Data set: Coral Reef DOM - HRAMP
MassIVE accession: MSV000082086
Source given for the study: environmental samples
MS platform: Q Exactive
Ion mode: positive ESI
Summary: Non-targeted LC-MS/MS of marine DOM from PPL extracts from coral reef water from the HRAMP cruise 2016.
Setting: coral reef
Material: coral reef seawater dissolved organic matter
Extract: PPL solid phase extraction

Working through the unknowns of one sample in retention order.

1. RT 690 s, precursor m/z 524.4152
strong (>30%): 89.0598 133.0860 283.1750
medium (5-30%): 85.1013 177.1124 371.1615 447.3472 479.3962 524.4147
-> By mass alone: 133.0860 C6H13O3+, 89.0598 C4H9O2+, 85.1013 C6H13+. No formula scored well. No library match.

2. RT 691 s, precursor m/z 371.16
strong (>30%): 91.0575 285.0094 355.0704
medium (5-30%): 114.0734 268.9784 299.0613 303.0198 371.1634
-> Likely siloxane background ion.

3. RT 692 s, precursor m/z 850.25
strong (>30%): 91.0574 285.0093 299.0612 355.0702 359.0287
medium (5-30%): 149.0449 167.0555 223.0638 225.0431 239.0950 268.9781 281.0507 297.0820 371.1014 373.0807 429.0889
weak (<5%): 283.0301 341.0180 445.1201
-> Likely siloxane background ion.

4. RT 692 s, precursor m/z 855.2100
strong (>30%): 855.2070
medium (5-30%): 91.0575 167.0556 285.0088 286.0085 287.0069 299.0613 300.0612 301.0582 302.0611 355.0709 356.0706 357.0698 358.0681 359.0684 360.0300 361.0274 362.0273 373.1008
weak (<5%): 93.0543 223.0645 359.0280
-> By mass alone: 93.0543 C3H9O3+. No formula scored well. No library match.

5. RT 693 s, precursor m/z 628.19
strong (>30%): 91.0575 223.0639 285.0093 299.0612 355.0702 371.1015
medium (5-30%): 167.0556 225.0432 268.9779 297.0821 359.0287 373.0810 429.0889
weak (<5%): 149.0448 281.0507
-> Likely siloxane background ion.

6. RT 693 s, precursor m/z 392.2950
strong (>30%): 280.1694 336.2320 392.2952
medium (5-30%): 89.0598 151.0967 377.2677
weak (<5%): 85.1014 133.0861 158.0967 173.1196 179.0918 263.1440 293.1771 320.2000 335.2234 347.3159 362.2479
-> By mass alone: 151.0967 C6H15O4+, 133.0861 C6H13O3+, 89.0598 C4H9O2+, 85.1014 C6H13+. No formula scored well. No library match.

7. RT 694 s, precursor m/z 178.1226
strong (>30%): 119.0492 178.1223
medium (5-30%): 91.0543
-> By mass alone: 91.0543 C7H7+. No formula scored well. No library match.

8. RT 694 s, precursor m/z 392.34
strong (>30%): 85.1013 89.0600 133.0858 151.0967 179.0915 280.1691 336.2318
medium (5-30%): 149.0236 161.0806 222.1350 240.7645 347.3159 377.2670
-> By mass alone: 151.0967 C6H15O4+, 133.0858 C6H13O3+, 89.0600 C4H9O2+, 85.1013 C6H13+. No formula scored well. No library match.
